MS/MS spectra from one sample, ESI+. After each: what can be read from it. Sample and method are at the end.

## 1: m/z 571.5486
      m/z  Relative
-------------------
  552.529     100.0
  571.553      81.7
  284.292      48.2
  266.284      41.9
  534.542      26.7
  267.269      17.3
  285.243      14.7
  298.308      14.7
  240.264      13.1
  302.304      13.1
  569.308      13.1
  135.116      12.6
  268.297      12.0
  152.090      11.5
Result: Tentative composition C35H72NO4+. What was isolated is the M+1 isotope of that ion. (p = 0.59). Retention 9.7 min.

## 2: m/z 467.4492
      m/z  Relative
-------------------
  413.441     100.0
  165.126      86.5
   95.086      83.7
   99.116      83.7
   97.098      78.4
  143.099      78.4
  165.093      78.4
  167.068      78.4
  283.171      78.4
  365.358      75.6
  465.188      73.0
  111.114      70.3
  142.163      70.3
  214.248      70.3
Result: Tentative composition C30H59O3+. A better scan would help confirm this. Retention 9.3 min.

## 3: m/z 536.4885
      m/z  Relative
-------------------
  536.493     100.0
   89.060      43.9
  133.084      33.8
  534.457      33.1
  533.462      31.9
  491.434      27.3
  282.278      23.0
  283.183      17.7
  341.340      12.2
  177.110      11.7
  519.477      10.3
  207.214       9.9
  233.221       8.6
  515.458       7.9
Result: Neutral losses: C2H7N to 491.434. Tentative composition C30H66NO6+. A better scan would help confirm this. Retention 8.5 min.

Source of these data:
Sample origin: Homo sapiens
Instrument: maXis
Study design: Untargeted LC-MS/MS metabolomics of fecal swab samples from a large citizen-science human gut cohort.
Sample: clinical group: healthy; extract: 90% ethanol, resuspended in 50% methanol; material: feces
Study: AmericanGut3K dataset
